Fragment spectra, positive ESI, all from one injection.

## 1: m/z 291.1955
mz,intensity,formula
291.1946,999,precursor
273.1849,302,C18H25O2+ loss of H2O
217.1588,89,C15H21O+ loss of C3H6O2
159.1171,94,C12H15+
157.1014,93,C12H13+
149.0963,256,C10H13O+
147.0653,606,
145.1013,127,C11H13+
131.0856,147,C10H11+
129.0547,605,
123.0805,134,C8H11O+
121.0649,109,C8H9O+
119.0856,100,C9H11+
111.0441,474,C6H7O2+
109.0649,571,C7H9O+
107.0856,84,C8H11+
107.0492,114,C7H7O+
105.0700,86,C8H9+
101.0598,366,C5H9O2+
95.0492,81,C6H7O+
93.0700,100,C7H9+
81.0701,111,C6H9+
Result: The ion is C18H27O3+. RT 303 s.

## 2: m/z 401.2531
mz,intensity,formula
365.2327,174,C21H33O5+ loss of 2 H2O
291.1956,999,C18H27O3+
273.1851,248,C18H25O2+
255.1751,66,C18H23O+
217.1589,170,C15H21O+
201.1118,61,C10H17O4+
199.1482,57,C15H19+
175.1118,78,C12H15O+
163.1118,53,C11H15O+
161.0963,80,C11H13O+
159.1170,51,C12H15+
157.1014,66,C12H13+
149.0962,611,C10H13O+
145.1012,82,C11H13+
131.0856,103,C10H11+
123.0805,184,C8H11O+
121.0649,102,C8H9O+
119.0856,57,C9H11+
109.0649,74,C7H9O+
95.0856,53,C7H11+
93.0699,76,C7H9+
81.0701,66,C6H9+
Result: Likely formula C21H36O7 ([M+H]+, ion C21H37O7+). RT 343 s.

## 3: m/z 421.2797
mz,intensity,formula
367.2477,212,C21H35O5+ loss of 3 H2O
293.2115,303,C18H29O3+
275.2010,999,C18H27O2+
203.1278,185,C10H19O4+
159.1171,162,C12H15+
149.0962,178,C10H13O+
145.1013,172,C11H13+
139.1119,239,C9H15O+
133.1013,164,C10H13+
131.0856,217,C10H11+
121.1013,323,C9H13+
119.0856,193,C9H11+
111.0805,150,C7H11O+
109.1012,186,C8H13+
109.0649,263,C7H9O+
107.0856,344,C8H11+
105.0700,196,C8H9+
95.0857,274,C7H11+
93.0700,324,C7H9+
83.0857,150,C6H11+
81.0702,285,C6H9+
79.0545,154,C6H7+
Result: Tentatively the lipid MG 18:1;O4 (C21H40O8, [M+H]+). RT 343 s.

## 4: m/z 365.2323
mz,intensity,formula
347.1510,503,
329.1386,200,
319.1548,203,
301.1440,262,
291.1954,371,C18H27O3+ loss of C3H6O2
273.1852,433,C18H25O2+ loss of C3H8O3
219.1124,292,
175.0863,723,
174.0844,545,
173.0813,999,C8H13O4+
161.0961,181,C11H13O+
157.1014,184,C12H13+
157.0753,222,
156.0740,179,
155.0705,413,C8H11O3+
149.0963,292,C10H13O+
145.1013,184,C11H13+
123.0805,259,C8H11O+
119.0857,218,C9H11+
111.0442,258,C6H7O2+
109.0649,635,C7H9O+
99.0441,406,C5H7O2+
Result: Likely formula C21H32O5 ([M+H]+, ion C21H33O5+). RT 344 s.
Structure candidates for C21H32O5 [M+H]+, most likely first: 20alpha-Dihydrocortisol, CC12CCC(=O)C=C1CCC1C2C(O)CC2(C)C1CCC2(O)C(O)CO 38%; C=C(C(=O)OC)C1CCC(C)(O)C(=O)CCC(C)=CCCC2(C)OC2C1 9%; CC12C=CC(=O)CC1CCC1C2C(O)CC2(C)C1CCC2(O)C(O)CO 3%; something else 50%

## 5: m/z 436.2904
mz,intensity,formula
401.2533,198,C21H37O7+ loss of H2O + NH3
383.2430,104,C21H35O6+ loss of 2 H2O + NH3
365.2327,554,C21H33O5+ loss of H9NO3
291.1957,999,C18H27O3+
273.1852,292,C18H25O2+
255.1752,44,
221.1537,42,C14H21O2+
219.1382,134,C14H19O2+
149.0963,81,C10H13O+
145.1013,55,C11H13+
135.0805,44,C9H11O+
131.0856,47,C10H11+
127.0754,61,C7H11O2+
123.0805,106,C8H11O+
121.1012,52,C9H13+
121.0649,66,C8H9O+
119.0856,52,C9H11+
109.0649,199,C7H9O+
107.0492,50,C7H7O+
99.0805,80,C6H11O+
95.0492,60,C6H7O+
81.0701,57,C6H9+
Result: Tentative composition C21H42NO8+. RT 345 s.

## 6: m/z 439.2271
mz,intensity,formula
439.2335,412,
404.1807,351,
329.1719,315,
291.1959,998,C18H27O3+
273.1856,636,C18H25O2+
149.0963,402,C10H13O+
147.0655,315,C6H11O4+
145.1013,360,C11H13+
131.0856,363,C10H11+
129.0548,297,
123.0806,565,C8H11O+
121.1013,469,C9H13+
119.0857,332,C9H11+
109.0650,999,C7H9O+
107.0856,452,C8H11+
105.0700,331,C8H9+
99.0806,319,C6H11O+
95.0857,456,C7H11+
95.0493,352,C6H7O+
93.0700,471,C7H9+
89.0599,640,
81.0701,883,C6H9+
Result: Likely formula C22H31NO5S ([M+NH4]+, ion C22H35N2O5S+). RT 361 s.
Structure candidates for C22H31NO5S [M+NH4]+, most likely first: Latrunculin, CC1=CC(=O)OC2CC(CCC(C)C=CC=CCC1)OC(O)(C1CSC(=O)N1)C2 50%; something else 50%

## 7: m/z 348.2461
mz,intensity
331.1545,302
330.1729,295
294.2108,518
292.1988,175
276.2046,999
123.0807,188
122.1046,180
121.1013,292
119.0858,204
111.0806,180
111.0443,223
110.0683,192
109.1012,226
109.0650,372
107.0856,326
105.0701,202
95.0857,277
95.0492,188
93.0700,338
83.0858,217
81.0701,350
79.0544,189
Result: Low-mass fragments fit 123.0807 C8H11O+, 121.1013 C9H13+, 119.0858 C9H11+, 111.0806 C7H11O+, 111.0443 C6H7O2+, 109.1012 C8H13+, 109.0650 C7H9O+, 107.0856 C8H11+, 105.0701 C8H9+, 95.0857 C7H11+, 95.0492 C6H7O+, 93.0700 C7H9+, 83.0858 C6H11+, 81.0701 C6H9+, 79.0544 C6H7+. No confident formula. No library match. RT 370 s.

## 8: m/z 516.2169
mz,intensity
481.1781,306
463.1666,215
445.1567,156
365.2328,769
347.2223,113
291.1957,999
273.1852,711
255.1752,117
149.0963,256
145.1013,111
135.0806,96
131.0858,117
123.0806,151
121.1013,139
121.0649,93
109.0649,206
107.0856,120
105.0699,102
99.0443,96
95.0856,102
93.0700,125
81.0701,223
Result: Low-mass fragments fit 149.0963 C10H13O+, 145.1013 C11H13+, 135.0806 C9H11O+, 131.0858 C10H11+, 123.0806 C8H11O+, 121.1013 C9H13+, 121.0649 C8H9O+, 109.0649 C7H9O+, 107.0856 C8H11+, 105.0699 C8H9+, 99.0443 C5H7O2+, 95.0856 C7H11+, 93.0700 C7H9+, 81.0701 C6H9+. Candidate ion formulas, none certain: C26H34N3O6S+ (95% of fragment height). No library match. RT 388 s.

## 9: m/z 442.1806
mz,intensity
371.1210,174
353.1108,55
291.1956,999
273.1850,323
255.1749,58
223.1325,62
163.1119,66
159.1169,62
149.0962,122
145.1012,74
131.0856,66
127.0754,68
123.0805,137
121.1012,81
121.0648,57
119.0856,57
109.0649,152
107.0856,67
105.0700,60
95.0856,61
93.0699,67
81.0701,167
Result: Low-mass fragments fit 163.1119 C11H15O+, 159.1169 C12H15+, 149.0962 C10H13O+, 145.1012 C11H13+, 131.0856 C10H11+, 127.0754 C7H11O2+, 123.0805 C8H11O+, 121.1012 C9H13+, 121.0648 C8H9O+, 119.0856 C9H11+, 109.0649 C7H9O+, 107.0856 C8H11+, 105.0700 C8H9+, 95.0856 C7H11+, 93.0699 C7H9+, 81.0701 C6H9+. Candidate ion formulas, none certain: C23H28N3O4S+ (100% of fragment height). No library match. RT 413 s.

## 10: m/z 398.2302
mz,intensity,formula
363.1822,57,
345.1800,97,
327.1706,37,
317.1749,36,
309.2061,35,
291.1957,999,
273.1851,157,
255.1747,44,
217.1589,79,C15H21O+
161.0961,37,
159.1169,33,
159.0573,39,
149.0962,189,C10H13O+
145.1013,43,C11H13+
131.0856,41,C10H11+
123.0805,123,C8H11O+
121.1012,34,
109.0649,103,C7H9O+
107.0856,32,
95.0856,47,C7H11+
93.0700,36,
81.0701,47,C6H9+
Result: Tentative composition C18H37ClNO6+. RT 415 s.

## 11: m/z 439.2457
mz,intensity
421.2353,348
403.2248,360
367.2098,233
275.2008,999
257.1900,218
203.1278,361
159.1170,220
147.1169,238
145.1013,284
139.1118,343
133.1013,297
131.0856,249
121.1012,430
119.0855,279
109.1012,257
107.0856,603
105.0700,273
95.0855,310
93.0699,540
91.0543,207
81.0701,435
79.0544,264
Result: Precursor loses H2O to 421.2353, 2 H2O to 403.2248. Candidate ion formulas, none certain: C20H40O8P+ (96% of fragment height); C25H36NaO5+ (96% of fragment height). If right, neutral C20H39O8P, [M+H]+. If C20H40O8P+: fragments: 421.2353 C20H38O7P+, 403.2248 C20H36O6P+, 275.2008 C18H27O2+, 257.1900 C18H25O+, 203.1278 C10H19O4+, 159.1170 C12H15+, 147.1169 C11H15+, 145.1013 C11H13+, 139.1118 C9H15O+, 133.1013 C10H13+, 131.0856 C10H11+, 121.1012 C9H13+, 119.0855 C9H11+, 109.1012 C8H13+, 107.0856 C8H11+, 105.0700 C8H9+, 95.0855 C7H11+, 93.0699 C7H9+, 91.0543 C7H7+, 81.0701 C6H9+, 79.0544 C6H7+. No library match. RT 431 s.

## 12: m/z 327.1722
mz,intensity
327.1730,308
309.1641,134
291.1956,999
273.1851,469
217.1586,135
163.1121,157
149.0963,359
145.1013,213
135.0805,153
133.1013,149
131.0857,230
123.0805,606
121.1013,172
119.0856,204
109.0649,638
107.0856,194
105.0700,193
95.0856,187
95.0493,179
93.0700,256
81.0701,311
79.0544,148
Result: Precursor loses HCl to 291.1956. Low-mass fragments fit 163.1121 C11H15O+, 149.0963 C10H13O+, 145.1013 C11H13+, 135.0805 C9H11O+, 133.1013 C10H13+, 131.0857 C10H11+, 123.0805 C8H11O+, 121.1013 C9H13+, 119.0856 C9H11+, 109.0649 C7H9O+, 107.0856 C8H11+, 105.0700 C8H9+, 95.0856 C7H11+, 95.0493 C6H7O+, 93.0700 C7H9+, 81.0701 C6H9+, 79.0544 C6H7+. Candidate ion formulas, none certain: C18H28ClO3+ (100% of fragment height). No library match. RT 432 s.

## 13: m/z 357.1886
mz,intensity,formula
357.1900,999,precursor
340.1853,31,
322.1746,60,
313.1177,35,
285.1301,58,
269.1291,30,
169.0867,26,C9H13O3+
145.1013,28,C11H13+
139.0754,107,C8H11O2+
135.0802,27,C9H11O+
133.1017,26,C10H13+
131.0864,25,C10H11+
123.0802,34,C8H11O+
121.1012,38,C9H13+
119.0856,39,C9H11+
111.0442,34,C6H7O2+
109.0649,29,C7H9O+
107.0858,33,C8H11+
95.0857,38,C7H11+
95.0493,31,C6H7O+
93.0701,41,C7H9+
81.0702,37,C6H9+
Result: Likely formula C16H30O7 ([M+Na]+, ion C16H30NaO7+). This ion alone may not settle the call. RT 444 s.

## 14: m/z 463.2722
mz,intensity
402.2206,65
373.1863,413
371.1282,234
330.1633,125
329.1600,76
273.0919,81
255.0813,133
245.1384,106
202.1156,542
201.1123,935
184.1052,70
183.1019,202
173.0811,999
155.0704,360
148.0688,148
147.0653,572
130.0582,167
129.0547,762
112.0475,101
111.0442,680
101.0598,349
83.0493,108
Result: Tentative composition C22H40NO9+. The selected precursor is its M+1 isotope peak. RT 449 s.

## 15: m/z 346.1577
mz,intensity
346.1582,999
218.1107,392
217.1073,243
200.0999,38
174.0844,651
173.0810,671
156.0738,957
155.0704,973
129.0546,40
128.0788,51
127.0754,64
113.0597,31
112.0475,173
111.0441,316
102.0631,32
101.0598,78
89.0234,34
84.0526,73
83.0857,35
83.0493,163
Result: Likely formula C16H24O8 ([M+H]+, ion C16H25O8+). The selected precursor is its M+1 isotope peak. RT 456 s.

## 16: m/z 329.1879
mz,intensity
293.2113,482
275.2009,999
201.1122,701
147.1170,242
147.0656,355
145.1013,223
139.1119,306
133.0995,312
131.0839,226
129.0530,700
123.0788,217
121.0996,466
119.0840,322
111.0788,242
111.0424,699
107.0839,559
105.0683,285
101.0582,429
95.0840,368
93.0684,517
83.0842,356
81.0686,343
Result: Precursor loses HCl to 293.2113. Low-mass fragments fit 147.1170 C11H15+, 145.1013 C11H13+, 139.1119 C9H15O+. No confident formula. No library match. RT 462 s.

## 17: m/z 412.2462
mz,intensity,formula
359.1967,150,
341.1873,125,C19H30ClO3+ loss of H9NO3
327.1725,154,C18H28ClO3+ loss of CH11NO3
309.1614,85,C18H26ClO2+
305.2112,407,
291.1956,999,
273.1851,319,
255.1747,88,
163.1118,88,C11H15O+
149.0962,165,C10H13O+
145.1011,114,C11H13+
139.1118,121,C9H15O+
131.0856,92,C10H11+
125.0962,84,C8H13O+
123.0805,192,C8H11O+
121.1012,153,C9H13+
109.0649,221,C7H9O+
107.0856,109,C8H11+
95.0856,126,C7H11+
95.0493,95,C6H7O+
93.0699,102,C7H9+
81.0701,210,C6H9+
Result: Tentative composition C19H39ClNO6+. RT 471 s.

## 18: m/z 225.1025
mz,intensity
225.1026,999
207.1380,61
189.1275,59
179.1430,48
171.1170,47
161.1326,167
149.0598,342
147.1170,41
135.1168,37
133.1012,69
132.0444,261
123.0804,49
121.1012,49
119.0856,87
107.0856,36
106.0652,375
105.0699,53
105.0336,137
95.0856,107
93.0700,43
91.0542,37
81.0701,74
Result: The ion is C14H13N2O+. This ion alone may not settle the call. RT 474 s.

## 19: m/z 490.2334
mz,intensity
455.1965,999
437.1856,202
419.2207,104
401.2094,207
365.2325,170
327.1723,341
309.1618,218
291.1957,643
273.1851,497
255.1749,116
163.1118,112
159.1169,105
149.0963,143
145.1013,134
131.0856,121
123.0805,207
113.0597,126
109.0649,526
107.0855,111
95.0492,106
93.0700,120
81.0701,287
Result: Precursor loses H2O + NH3 to 455.1965. Low-mass fragments fit 163.1118 C11H15O+, 159.1169 C12H15+, 149.0963 C10H13O+, 145.1013 C11H13+, 131.0856 C10H11+, 123.0805 C8H11O+, 113.0597 C6H9O2+, 109.0649 C7H9O+, 107.0855 C8H11+, 95.0492 C6H7O+, 93.0700 C7H9+, 81.0701 C6H9+. No confident formula. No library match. RT 496 s.

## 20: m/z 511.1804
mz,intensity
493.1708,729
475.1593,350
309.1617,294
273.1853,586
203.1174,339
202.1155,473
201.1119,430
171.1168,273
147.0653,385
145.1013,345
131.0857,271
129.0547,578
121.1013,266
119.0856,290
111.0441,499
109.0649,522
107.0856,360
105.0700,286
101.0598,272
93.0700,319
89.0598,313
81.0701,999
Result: Precursor loses H2O to 493.1708, 2 H2O to 475.1593. Low-mass fragments fit 171.1168 C13H15+, 147.0653 C6H11O4+, 145.1013 C11H13+, 131.0857 C10H11+, 121.1013 C9H13+, 119.0856 C9H11+, 111.0441 C6H7O2+, 109.0649 C7H9O+, 107.0856 C8H11+, 105.0700 C8H9+, 101.0598 C5H9O2+, 93.0700 C7H9+, 89.0598 C4H9O2+, 81.0701 C6H9+. Candidate ion formulas, none certain: C23H28N4NaO8+ (95% of fragment height). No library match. RT 497 s.

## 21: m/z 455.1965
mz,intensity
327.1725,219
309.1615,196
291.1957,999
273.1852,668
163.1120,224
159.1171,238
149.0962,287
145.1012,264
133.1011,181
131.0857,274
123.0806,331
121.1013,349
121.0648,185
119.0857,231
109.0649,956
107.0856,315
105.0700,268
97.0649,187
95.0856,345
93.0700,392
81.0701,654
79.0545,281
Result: Candidate ion formulas, none certain: C19H37O8P2+ (100% of fragment height). If right, neutral C19H36O8P2, [M+H]+. If C19H37O8P2+: assigned ions: 327.1725 C17H28O4P+, 309.1615 C17H26O3P+, 291.1957 C18H27O3+, 273.1852 C18H25O2+, 163.1120 C11H15O+, 159.1171 C12H15+, 149.0962 C10H13O+, 145.1012 C11H13+, 133.1011 C10H13+, 131.0857 C10H11+, 123.0806 C8H11O+, 121.1013 C9H13+, 121.0648 C8H9O+, 119.0857 C9H11+, 109.0649 C7H9O+, 107.0856 C8H11+, 105.0700 C8H9+, 97.0649 C6H9O+, 95.0856 C7H11+, 93.0700 C7H9+, 81.0701 C6H9+, 79.0545 C6H7+. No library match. RT 498 s.

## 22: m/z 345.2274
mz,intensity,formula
217.1073,77,C10H17O5+
173.0811,155,C8H13O4+
155.0704,226,C8H11O3+
129.0546,45,
127.1118,999,C8H15O+
111.0441,83,C6H7O2+
109.1013,130,C8H13+
101.0598,46,C5H9O2+
97.1013,33,
83.0857,30,
83.0493,34,
Result: Tentative composition C18H33O6+. RT 499 s.

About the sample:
Source given for the study: environmental samples
Mass spectrometer: Q Exactive
Study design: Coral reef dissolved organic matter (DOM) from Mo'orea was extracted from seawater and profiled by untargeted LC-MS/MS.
Setting: coral reef, Mo'orea
Method: Q Exactive LC-MS/MS, PPL extract
Material: seawater DOM (PPL extract)
Project: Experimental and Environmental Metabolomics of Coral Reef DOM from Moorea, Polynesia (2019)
